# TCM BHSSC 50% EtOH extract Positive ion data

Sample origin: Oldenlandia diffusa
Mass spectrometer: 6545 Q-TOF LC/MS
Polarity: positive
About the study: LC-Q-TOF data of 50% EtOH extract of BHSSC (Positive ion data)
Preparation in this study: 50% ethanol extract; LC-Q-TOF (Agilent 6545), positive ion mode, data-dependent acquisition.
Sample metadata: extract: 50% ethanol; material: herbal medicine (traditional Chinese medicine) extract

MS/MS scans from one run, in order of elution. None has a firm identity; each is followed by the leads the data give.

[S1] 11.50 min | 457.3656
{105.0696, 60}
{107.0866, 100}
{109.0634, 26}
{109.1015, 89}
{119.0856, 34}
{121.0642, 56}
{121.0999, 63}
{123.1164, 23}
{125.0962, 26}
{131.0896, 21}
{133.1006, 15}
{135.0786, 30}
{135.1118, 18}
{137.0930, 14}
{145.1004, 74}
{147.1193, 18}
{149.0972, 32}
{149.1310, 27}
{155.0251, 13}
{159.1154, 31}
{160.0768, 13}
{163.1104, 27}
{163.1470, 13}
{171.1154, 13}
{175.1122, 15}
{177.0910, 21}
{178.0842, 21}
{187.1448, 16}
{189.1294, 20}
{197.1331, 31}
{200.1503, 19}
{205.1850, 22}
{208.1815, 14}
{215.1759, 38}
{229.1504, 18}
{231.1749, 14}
Ion formula C30H49O3+; adduct and structure open.
Annotated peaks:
- m/z 231.1749 C16H23O+
- m/z 197.1331 C15H17+
- m/z 177.0910 C11H13O2+
- m/z 175.1122 C12H15O+
- m/z 171.1154 C13H15+
- m/z 163.1470 C12H19+
- m/z 163.1104 C11H15O+
- m/z 159.1154 C12H15+
- m/z 149.1310 C11H17+
- m/z 145.1004 C11H13+
- m/z 135.0786 C9H11O+
- m/z 125.0962 C8H13O+
- m/z 123.1164 C9H15+
- m/z 121.0642 C8H9O+
- m/z 119.0856 C9H11+
- m/z 109.1015 C8H13+
- m/z 109.0634 C7H9O+
- m/z 105.0696 C8H9+

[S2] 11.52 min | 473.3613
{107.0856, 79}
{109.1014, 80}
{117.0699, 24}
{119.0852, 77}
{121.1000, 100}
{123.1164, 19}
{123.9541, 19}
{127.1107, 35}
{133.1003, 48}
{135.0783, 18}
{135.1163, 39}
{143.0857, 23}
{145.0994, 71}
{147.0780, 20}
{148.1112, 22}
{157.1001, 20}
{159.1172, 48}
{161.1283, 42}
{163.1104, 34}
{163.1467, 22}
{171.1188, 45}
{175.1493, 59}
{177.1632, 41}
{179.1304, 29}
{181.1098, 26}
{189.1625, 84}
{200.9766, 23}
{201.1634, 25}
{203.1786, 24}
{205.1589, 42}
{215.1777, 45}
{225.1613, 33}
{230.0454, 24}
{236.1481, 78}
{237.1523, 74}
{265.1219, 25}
Ion C30H49O4+, likely [M+H]+ of C30H48O4; structure open.
Annotated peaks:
- m/z 225.1613 C17H21+
- m/z 215.1777 C16H23+
- m/z 205.1589 C14H21O+
- m/z 203.1786 C15H23+
- m/z 201.1634 C15H21+
- m/z 189.1625 C14H21+
- m/z 177.1632 C13H21+
- m/z 163.1467 C12H19+
- m/z 163.1104 C11H15O+
- m/z 159.1172 C12H15+
- m/z 157.1001 C12H13+
- m/z 145.0994 C11H13+
- m/z 143.0857 C11H11+
- m/z 135.1163 C10H15+
- m/z 127.1107 C8H15O+
- m/z 123.1164 C9H15+
- m/z 119.0852 C9H11+
- m/z 117.0699 C9H9+
- m/z 109.1014 C8H13+
- m/z 107.0856 C8H11+
Candidates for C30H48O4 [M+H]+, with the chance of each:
- 0.16 Hederagenin, CC1(C)CCC2(C(=O)O)CCC3(C)C(=CCC4C5(C)CCC(O)C(C)(CO)C5CCC43C)C2C1
- 0.06 Maslinic acid, CC1(C)CCC2(C(=O)O)CCC3(C)C(=CCC4C5(C)CC(O)C(O)C(C)(C)C5CCC43C)C2C1
- 0.04 Corosolic acid, CC1CCC2(C(=O)O)CCC3(C)C(=CCC4C5(C)CC(O)C(O)C(C)(C)C5CCC43C)C2C1C
- 0.04 CC1CCC2(C=O)CCC3(C)C(=CCC4C5(C)CC(O)C(O)C(C)(C)C5CCC43C)C2C1(C)O
- 0.03 Echinocystic acid, CC1(C)CCC2(C(=O)O)C(O)CC3(C)C(=CCC4C5(C)CCC(O)C(C)(C)C5CCC43C)C2C1
- 0.67 something else

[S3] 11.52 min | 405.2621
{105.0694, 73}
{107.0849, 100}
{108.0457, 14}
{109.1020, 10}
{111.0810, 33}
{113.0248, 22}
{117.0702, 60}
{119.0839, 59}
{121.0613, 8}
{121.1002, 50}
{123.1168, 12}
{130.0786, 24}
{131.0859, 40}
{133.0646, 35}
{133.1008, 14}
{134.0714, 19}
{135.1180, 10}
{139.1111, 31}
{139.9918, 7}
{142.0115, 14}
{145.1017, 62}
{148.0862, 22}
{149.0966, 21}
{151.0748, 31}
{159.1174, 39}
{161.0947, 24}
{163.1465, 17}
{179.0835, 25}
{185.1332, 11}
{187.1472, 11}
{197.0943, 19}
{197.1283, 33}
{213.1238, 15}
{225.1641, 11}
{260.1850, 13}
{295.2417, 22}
Ion formula probably C24H37O5+.
Annotated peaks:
- m/z 295.2417 C22H31+
- m/z 225.1641 C17H21+
- m/z 197.0943 C14H13O+
- m/z 187.1472 C14H19+
- m/z 185.1332 C14H17+
- m/z 179.0835 C14H11+
- m/z 163.1465 C12H19+
- m/z 161.0947 C11H13O+
- m/z 159.1174 C12H15+
- m/z 151.0748 C9H11O2+
- m/z 149.0966 C10H13O+
- m/z 145.1017 C11H13+
- m/z 139.1111 C9H15O+
- m/z 133.0646 C9H9O+
- m/z 131.0859 C10H11+
- m/z 123.1168 C9H15+
- m/z 119.0839 C9H11+
- m/z 117.0702 C9H9+
- m/z 111.0810 C7H11O+
- m/z 109.1020 C8H13+
- m/z 107.0849 C8H11+
- m/z 105.0694 C8H9+

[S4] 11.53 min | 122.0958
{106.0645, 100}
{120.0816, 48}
Ion C8H12N+, likely [M+H]+ of C8H11N; structure open.
Annotated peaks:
- m/z 106.0645 C7H8N+ (loss of CH4)
Candidates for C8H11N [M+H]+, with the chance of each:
- 0.06 N,N-Dimethylaniline, CN(C)c1ccccc1
- 0.06 5-Ethyl-2-methylpyridine, CCc1ccc(C)nc1
- 0.88 something else

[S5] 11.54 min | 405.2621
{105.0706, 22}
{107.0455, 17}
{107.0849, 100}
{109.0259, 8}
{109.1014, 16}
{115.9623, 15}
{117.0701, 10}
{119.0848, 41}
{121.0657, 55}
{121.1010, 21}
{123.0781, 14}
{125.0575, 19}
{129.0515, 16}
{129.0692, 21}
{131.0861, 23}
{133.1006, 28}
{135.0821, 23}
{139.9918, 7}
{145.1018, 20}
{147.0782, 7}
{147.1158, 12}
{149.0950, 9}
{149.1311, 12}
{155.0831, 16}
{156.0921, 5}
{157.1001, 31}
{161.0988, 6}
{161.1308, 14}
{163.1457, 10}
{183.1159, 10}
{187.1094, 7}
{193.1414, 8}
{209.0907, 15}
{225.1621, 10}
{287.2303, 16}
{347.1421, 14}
Ion C22H38NaO5+, likely [M+Na]+ of C22H38O5; structure open. Another ion of the same compound would help confirm this.
Annotated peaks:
- m/z 193.1414 C9H21O4+
- m/z 183.1159 C14H15+
- m/z 157.1001 C12H13+
- m/z 149.1311 C11H17+
- m/z 149.0950 C10H13O+
- m/z 147.1158 C11H15+
- m/z 147.0782 C8H12NaO+
- m/z 145.1018 C11H13+
- m/z 131.0861 C10H11+
- m/z 129.0692 C10H9+
- m/z 129.0515 C4H10NaO3+
- m/z 125.0575 C5H10NaO2+
- m/z 123.0781 C6H12NaO+
- m/z 121.0657 C8H9O+
- m/z 119.0848 C9H11+
- m/z 117.0701 C9H9+
- m/z 109.1014 C8H13+
- m/z 109.0259 C4H6NaO2+
- m/z 107.0849 C8H11+
- m/z 107.0455 C5H8NaO+
- m/z 105.0706 C8H9+

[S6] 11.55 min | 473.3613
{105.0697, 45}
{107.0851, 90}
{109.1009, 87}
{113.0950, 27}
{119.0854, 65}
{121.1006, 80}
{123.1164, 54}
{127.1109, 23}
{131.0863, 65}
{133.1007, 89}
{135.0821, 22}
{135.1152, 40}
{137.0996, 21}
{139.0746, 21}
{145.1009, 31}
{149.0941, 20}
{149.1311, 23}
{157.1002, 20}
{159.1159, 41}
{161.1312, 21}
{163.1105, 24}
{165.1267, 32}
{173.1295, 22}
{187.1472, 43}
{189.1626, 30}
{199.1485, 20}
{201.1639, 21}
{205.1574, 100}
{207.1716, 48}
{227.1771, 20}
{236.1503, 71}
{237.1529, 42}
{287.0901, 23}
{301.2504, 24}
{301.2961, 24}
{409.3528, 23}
[M+H]+ of C30H48O4; probably Corosolic acid, CC1CCC2(C(=O)O)CCC3(C)C(=CCC4C5(C)CC(O)C(O)C(C)(C)C5CCC43C)C2C1C or a near isomer.
Annotated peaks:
- m/z 301.2504 C21H33O+
- m/z 227.1771 C17H23+
- m/z 205.1574 C14H21O+
- m/z 201.1639 C15H21+
- m/z 199.1485 C15H19+
- m/z 189.1626 C14H21+
- m/z 187.1472 C14H19+
- m/z 165.1267 C11H17O+
- m/z 163.1105 C11H15O+
- m/z 161.1312 C12H17+
- m/z 159.1159 C12H15+
- m/z 157.1002 C12H13+
- m/z 149.1311 C11H17+
- m/z 145.1009 C11H13+
- m/z 139.0746 C8H11O2+
- m/z 135.1152 C10H15+
- m/z 131.0863 C10H11+
- m/z 127.1109 C8H15O+
- m/z 123.1164 C9H15+
- m/z 119.0854 C9H11+
- m/z 113.0950 C7H13O+
- m/z 109.1009 C8H13+
- m/z 107.0851 C8H11+
- m/z 105.0697 C8H9+
Candidates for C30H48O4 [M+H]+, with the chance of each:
- 0.45 Corosolic acid, CC1CCC2(C(=O)O)CCC3(C)C(=CCC4C5(C)CC(O)C(O)C(C)(C)C5CCC43C)C2C1C
- 0.13 Maslinic acid, CC1(C)CCC2(C(=O)O)CCC3(C)C(=CCC4C5(C)CC(O)C(O)C(C)(C)C5CCC43C)C2C1
- 0.06 Hederagenin, CC1(C)CCC2(C(=O)O)CCC3(C)C(=CCC4C5(C)CCC(O)C(C)(CO)C5CCC43C)C2C1
- 0.03 24-hydroxyursolic acid, CC1CCC2(C(=O)O)CCC3(C)C(=CCC4C5(C)CCC(O)C(C)(CO)C5CCC43C)C2C1C
- 0.33 something else

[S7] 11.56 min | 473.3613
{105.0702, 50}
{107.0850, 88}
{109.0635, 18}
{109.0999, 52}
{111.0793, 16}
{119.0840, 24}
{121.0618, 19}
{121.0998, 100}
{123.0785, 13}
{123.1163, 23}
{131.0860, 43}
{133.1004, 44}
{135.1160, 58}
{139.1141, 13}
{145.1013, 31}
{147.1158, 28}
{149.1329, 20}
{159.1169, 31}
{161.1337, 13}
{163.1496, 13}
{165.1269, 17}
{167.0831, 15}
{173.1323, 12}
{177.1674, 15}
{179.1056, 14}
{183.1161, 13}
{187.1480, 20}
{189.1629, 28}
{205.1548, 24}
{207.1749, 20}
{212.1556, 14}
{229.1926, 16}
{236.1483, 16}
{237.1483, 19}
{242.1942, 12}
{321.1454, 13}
Ion C30H49O4+, likely [M+H]+ of C30H48O4; structure open.
Annotated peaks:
- m/z 237.1483 C14H21O3+
- m/z 229.1926 C17H25+
- m/z 207.1749 C14H23O+
- m/z 189.1629 C14H21+
- m/z 187.1480 C14H19+
- m/z 183.1161 C14H15+
- m/z 179.1056 C11H15O2+
- m/z 173.1323 C13H17+
- m/z 165.1269 C11H17O+
- m/z 159.1169 C12H15+
- m/z 149.1329 C11H17+
- m/z 147.1158 C11H15+
- m/z 145.1013 C11H13+
- m/z 135.1160 C10H15+
- m/z 131.0860 C10H11+
- m/z 123.1163 C9H15+
- m/z 119.0840 C9H11+
- m/z 111.0793 C7H11O+
- m/z 109.0999 C8H13+
- m/z 109.0635 C7H9O+
- m/z 107.0850 C8H11+
- m/z 105.0702 C8H9+
Candidates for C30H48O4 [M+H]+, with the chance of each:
- 0.16 Pomolic acid, CC1CCC2(C(=O)O)CCC3(C)C(=CCC4C5(C)CCC(O)C(C)(C)C5CCC43C)C2C1(C)O
- 0.12 Hederagenin, CC1(C)CCC2(C(=O)O)CCC3(C)C(=CCC4C5(C)CCC(O)C(C)(CO)C5CCC43C)C2C1
- 0.09 Corosolic acid, CC1CCC2(C(=O)O)CCC3(C)C(=CCC4C5(C)CC(O)C(O)C(C)(C)C5CCC43C)C2C1C
- 0.08 mesembryanthemoidigenic acid, CC1(CO)CCC2(C(=O)O)CCC3(C)C(=CCC4C5(C)CCC(O)C(C)(C)C5CCC43C)C2C1
- 0.08 Maslinic acid, CC1(C)CCC2(C(=O)O)CCC3(C)C(=CCC4C5(C)CC(O)C(O)C(C)(C)C5CCC43C)C2C1
- 0.47 something else

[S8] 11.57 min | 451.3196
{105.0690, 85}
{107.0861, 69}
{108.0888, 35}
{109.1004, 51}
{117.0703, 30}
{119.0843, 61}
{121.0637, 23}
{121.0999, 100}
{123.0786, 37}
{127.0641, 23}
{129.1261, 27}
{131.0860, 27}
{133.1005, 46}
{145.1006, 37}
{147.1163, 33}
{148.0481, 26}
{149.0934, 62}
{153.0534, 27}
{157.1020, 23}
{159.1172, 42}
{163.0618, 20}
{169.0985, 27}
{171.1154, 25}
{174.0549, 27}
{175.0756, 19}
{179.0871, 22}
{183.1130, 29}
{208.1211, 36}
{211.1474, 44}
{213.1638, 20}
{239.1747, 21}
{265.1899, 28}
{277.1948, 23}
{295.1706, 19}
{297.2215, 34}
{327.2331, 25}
Ion formula probably C30H43O3+. This scan alone may not settle the call.
Annotated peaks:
- m/z 327.2331 C22H31O2+
- m/z 297.2215 C21H29O+
- m/z 295.1706 C20H23O2+
- m/z 277.1948 C21H25+
- m/z 213.1638 C16H21+
- m/z 211.1474 C16H19+
- m/z 175.0756 C11H11O2+
- m/z 171.1154 C13H15+
- m/z 159.1172 C12H15+
- m/z 157.1020 C12H13+
- m/z 153.0534 C8H9O3+
- m/z 147.1163 C11H15+
- m/z 145.1006 C11H13+
- m/z 131.0860 C10H11+
- m/z 129.1261 C8H17O+
- m/z 123.0786 C8H11O+
- m/z 121.0637 C8H9O+
- m/z 119.0843 C9H11+
- m/z 117.0703 C9H9+
- m/z 109.1004 C8H13+
- m/z 107.0861 C8H11+
- m/z 105.0690 C8H9+

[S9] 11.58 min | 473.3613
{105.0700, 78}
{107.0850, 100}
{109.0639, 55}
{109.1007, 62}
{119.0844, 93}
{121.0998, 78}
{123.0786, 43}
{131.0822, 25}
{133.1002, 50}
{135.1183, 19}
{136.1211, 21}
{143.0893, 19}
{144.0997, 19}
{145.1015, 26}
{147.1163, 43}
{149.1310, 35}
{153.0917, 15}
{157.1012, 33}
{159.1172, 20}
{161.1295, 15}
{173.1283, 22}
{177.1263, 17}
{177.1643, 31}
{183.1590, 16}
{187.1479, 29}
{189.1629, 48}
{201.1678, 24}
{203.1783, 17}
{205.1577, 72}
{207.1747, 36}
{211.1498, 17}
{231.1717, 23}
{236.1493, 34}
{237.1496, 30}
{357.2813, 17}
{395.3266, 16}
Ion C30H49O4+, likely [M+H]+ of C30H48O4; structure open.
Annotated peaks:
- m/z 395.3266 C28H43O+ (loss of C2H6O3)
- m/z 237.1496 C14H21O3+
- m/z 231.1717 C16H23O+
- m/z 207.1747 C14H23O+
- m/z 205.1577 C14H21O+
- m/z 203.1783 C15H23+
- m/z 189.1629 C14H21+
- m/z 187.1479 C14H19+
- m/z 177.1643 C13H21+
- m/z 177.1263 C12H17O+
- m/z 159.1172 C12H15+
- m/z 157.1012 C12H13+
- m/z 153.0917 C9H13O2+
- m/z 149.1310 C11H17+
- m/z 147.1163 C11H15+
- m/z 145.1015 C11H13+
- m/z 123.0786 C8H11O+
- m/z 119.0844 C9H11+
- m/z 109.1007 C8H13+
- m/z 109.0639 C7H9O+
- m/z 107.0850 C8H11+
- m/z 105.0700 C8H9+

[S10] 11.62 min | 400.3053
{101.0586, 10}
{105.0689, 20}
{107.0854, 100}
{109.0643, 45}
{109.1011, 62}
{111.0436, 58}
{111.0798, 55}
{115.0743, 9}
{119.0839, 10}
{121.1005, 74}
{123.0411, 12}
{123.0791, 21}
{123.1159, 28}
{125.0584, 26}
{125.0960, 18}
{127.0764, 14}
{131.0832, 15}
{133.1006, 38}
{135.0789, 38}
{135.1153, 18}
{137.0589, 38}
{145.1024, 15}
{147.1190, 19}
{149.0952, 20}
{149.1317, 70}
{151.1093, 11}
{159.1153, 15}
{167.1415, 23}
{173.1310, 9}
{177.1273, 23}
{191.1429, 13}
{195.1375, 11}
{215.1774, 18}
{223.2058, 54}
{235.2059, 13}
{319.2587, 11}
Ion C22H42NO5+, likely [M+NH4]+ of C22H38O5; structure open.
Annotated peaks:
- m/z 235.2059 C16H27O+
- m/z 223.2058 C15H27O+
- m/z 215.1774 C16H23+
- m/z 195.1375 C12H19O2+
- m/z 191.1429 C13H19O+
- m/z 177.1273 C12H17O+
- m/z 173.1310 C13H17+
- m/z 167.1415 C11H19O+
- m/z 159.1153 C12H15+
- m/z 149.1317 C11H17+
- m/z 149.0952 C10H13O+
- m/z 137.0589 C8H9O2+
- m/z 135.1153 C10H15+
- m/z 135.0789 C9H11O+
- m/z 125.0960 C8H13O+
- m/z 125.0584 C7H9O2+
- m/z 123.1159 C9H15+
- m/z 123.0791 C8H11O+
- m/z 119.0839 C9H11+
- m/z 115.0743 C6H11O2+
- m/z 111.0798 C7H11O+
- m/z 111.0436 C6H7O2+
- m/z 109.1011 C8H13+
- m/z 109.0643 C7H9O+
- m/z 107.0854 C8H11+
- m/z 105.0689 C8H9+
- m/z 101.0586 C5H9O2+

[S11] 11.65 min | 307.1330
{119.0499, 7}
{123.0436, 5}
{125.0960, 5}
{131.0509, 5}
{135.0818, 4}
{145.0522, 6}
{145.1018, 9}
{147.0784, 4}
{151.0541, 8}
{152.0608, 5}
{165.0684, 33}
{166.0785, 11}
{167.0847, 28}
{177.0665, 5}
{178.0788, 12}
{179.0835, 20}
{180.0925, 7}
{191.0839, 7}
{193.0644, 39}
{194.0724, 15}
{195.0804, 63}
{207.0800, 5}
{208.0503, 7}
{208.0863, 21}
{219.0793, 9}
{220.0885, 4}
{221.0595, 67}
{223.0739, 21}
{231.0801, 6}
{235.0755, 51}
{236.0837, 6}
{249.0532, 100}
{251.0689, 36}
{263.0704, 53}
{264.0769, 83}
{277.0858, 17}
Likely calcium adduct ion: CaC14H23N2O3+.

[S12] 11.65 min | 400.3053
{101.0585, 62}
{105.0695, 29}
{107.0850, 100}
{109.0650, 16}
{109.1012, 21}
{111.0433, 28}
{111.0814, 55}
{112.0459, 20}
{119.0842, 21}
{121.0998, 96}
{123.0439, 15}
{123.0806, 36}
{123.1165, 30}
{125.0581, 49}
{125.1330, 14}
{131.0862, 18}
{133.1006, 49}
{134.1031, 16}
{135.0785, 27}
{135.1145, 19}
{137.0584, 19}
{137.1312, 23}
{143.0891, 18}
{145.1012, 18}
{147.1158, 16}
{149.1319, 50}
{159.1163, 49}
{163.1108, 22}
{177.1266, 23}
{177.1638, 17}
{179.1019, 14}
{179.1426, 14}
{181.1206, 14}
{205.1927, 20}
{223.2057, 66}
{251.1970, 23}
Ion C22H42NO5+, likely [M+NH4]+ of C22H38O5; structure open.
Annotated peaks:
- m/z 223.2057 C15H27O+
- m/z 205.1927 C15H25+
- m/z 181.1206 C11H17O2+
- m/z 179.1426 C12H19O+
- m/z 177.1638 C13H21+
- m/z 177.1266 C12H17O+
- m/z 163.1108 C11H15O+
- m/z 159.1163 C12H15+
- m/z 149.1319 C11H17+
- m/z 147.1158 C11H15+
- m/z 145.1012 C11H13+
- m/z 137.1312 C10H17+
- m/z 137.0584 C8H9O2+
- m/z 135.0785 C9H11O+
- m/z 131.0862 C10H11+
- m/z 125.1330 C9H17+
- m/z 125.0581 C7H9O2+
- m/z 123.1165 C9H15+
- m/z 123.0806 C8H11O+
- m/z 123.0439 C7H7O2+
- m/z 119.0842 C9H11+
- m/z 111.0814 C7H11O+
- m/z 111.0433 C6H7O2+
- m/z 109.1012 C8H13+
- m/z 109.0650 C7H9O+
- m/z 107.0850 C8H11+
- m/z 105.0695 C8H9+
- m/z 101.0585 C5H9O2+

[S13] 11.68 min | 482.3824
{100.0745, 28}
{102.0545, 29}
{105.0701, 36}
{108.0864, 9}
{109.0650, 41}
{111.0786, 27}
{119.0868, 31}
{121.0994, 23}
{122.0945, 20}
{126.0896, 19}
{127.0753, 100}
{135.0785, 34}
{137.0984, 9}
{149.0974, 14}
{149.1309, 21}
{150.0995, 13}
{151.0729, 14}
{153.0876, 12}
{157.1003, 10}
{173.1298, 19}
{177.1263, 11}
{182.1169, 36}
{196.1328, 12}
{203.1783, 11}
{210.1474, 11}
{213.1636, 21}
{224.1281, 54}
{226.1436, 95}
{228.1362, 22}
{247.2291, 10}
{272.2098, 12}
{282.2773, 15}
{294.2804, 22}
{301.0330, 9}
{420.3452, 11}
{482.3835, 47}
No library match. No confident formula. Low-mass fragments fit 105.0701 C8H9+, 102.0545 C4H8NO2+.

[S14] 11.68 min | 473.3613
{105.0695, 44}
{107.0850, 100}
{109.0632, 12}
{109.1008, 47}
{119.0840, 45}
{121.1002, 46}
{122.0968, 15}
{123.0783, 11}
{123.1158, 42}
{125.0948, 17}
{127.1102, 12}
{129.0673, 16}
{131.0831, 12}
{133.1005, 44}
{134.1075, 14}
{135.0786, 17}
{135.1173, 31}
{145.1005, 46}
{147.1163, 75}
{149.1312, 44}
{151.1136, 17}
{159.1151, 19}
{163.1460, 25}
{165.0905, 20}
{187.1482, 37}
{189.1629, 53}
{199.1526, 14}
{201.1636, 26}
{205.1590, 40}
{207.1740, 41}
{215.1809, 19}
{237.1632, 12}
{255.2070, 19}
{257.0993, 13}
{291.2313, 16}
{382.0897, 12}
Ion C30H49O4+, likely [M+H]+ of C30H48O4; structure open.
Annotated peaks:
- m/z 291.2313 C19H31O2+
- m/z 237.1632 C18H21+
- m/z 207.1740 C14H23O+
- m/z 205.1590 C14H21O+
- m/z 201.1636 C15H21+
- m/z 189.1629 C14H21+
- m/z 187.1482 C14H19+
- m/z 165.0905 C10H13O2+
- m/z 159.1151 C12H15+
- m/z 149.1312 C11H17+
- m/z 147.1163 C11H15+
- m/z 145.1005 C11H13+
- m/z 135.1173 C10H15+
- m/z 135.0786 C9H11O+
- m/z 127.1102 C8H15O+
- m/z 125.0948 C8H13O+
- m/z 123.1158 C9H15+
- m/z 119.0840 C9H11+
- m/z 109.1008 C8H13+
- m/z 109.0632 C7H9O+
- m/z 107.0850 C8H11+
- m/z 105.0695 C8H9+
Candidates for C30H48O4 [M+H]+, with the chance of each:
- 0.16 Maslinic acid, CC1(C)CCC2(C(=O)O)CCC3(C)C(=CCC4C5(C)CC(O)C(O)C(C)(C)C5CCC43C)C2C1
- 0.11 Hederagenin, CC1(C)CCC2(C(=O)O)CCC3(C)C(=CCC4C5(C)CCC(O)C(C)(CO)C5CCC43C)C2C1
- 0.06 alphitolic acid, C=C(C)C1CCC2(C(=O)O)CCC3(C)C(CCC4C5(C)CC(O)C(O)C(C)(C)C5CCC43C)C12
- 0.05 Echinocystic acid, CC1(C)CCC2(C(=O)O)C(O)CC3(C)C(=CCC4C5(C)CCC(O)C(C)(C)C5CCC43C)C2C1
- 0.62 something else

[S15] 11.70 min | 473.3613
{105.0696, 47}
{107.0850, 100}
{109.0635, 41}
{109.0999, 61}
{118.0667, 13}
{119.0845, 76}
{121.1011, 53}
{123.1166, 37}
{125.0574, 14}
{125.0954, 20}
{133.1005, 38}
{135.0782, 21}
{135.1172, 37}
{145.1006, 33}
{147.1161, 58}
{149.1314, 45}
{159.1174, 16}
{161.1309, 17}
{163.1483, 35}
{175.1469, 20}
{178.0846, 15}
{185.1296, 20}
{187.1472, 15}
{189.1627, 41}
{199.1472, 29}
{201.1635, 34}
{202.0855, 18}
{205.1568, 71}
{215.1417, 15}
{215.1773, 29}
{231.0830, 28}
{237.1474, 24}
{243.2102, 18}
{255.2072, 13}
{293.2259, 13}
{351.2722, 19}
Ion C30H49O4+, likely [M+H]+ of C30H48O4; structure open.
Annotated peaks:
- m/z 243.2102 C18H27+
- m/z 237.1474 C14H21O3+
- m/z 215.1773 C16H23+
- m/z 215.1417 C15H19O+
- m/z 205.1568 C14H21O+
- m/z 201.1635 C15H21+
- m/z 199.1472 C15H19+
- m/z 189.1627 C14H21+
- m/z 187.1472 C14H19+
- m/z 175.1469 C13H19+
- m/z 163.1483 C12H19+
- m/z 161.1309 C12H17+
- m/z 159.1174 C12H15+
- m/z 149.1314 C11H17+
- m/z 147.1161 C11H15+
- m/z 145.1006 C11H13+
- m/z 135.1172 C10H15+
- m/z 125.0954 C8H13O+
- m/z 123.1166 C9H15+
- m/z 119.0845 C9H11+
- m/z 109.0999 C8H13+
- m/z 109.0635 C7H9O+
- m/z 107.0850 C8H11+
- m/z 105.0696 C8H9+

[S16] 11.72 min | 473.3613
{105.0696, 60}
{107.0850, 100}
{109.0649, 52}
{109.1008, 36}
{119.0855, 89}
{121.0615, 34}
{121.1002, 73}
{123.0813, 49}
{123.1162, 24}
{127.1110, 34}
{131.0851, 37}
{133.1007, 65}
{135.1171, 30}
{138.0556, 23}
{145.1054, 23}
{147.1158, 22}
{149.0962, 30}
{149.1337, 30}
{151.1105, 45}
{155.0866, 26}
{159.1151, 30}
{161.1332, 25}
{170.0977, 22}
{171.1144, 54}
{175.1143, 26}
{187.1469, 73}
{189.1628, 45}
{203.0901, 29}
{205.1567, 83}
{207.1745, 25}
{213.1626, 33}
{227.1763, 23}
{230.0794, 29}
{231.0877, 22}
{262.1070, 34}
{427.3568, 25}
Ion C30H49O4+, likely [M+H]+ of C30H48O4; structure open.
Annotated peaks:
- m/z 427.3568 C29H47O2+ (loss of CH2O2)
- m/z 213.1626 C16H21+
- m/z 207.1745 C14H23O+
- m/z 205.1567 C14H21O+
- m/z 189.1628 C14H21+
- m/z 187.1469 C14H19+
- m/z 161.1332 C12H17+
- m/z 159.1151 C12H15+
- m/z 151.1105 C10H15O+
- m/z 149.0962 C10H13O+
- m/z 147.1158 C11H15+
- m/z 135.1171 C10H15+
- m/z 131.0851 C10H11+
- m/z 127.1110 C8H15O+
- m/z 123.1162 C9H15+
- m/z 123.0813 C8H11O+
- m/z 119.0855 C9H11+
- m/z 109.1008 C8H13+
- m/z 109.0649 C7H9O+
- m/z 107.0850 C8H11+
- m/z 105.0696 C8H9+
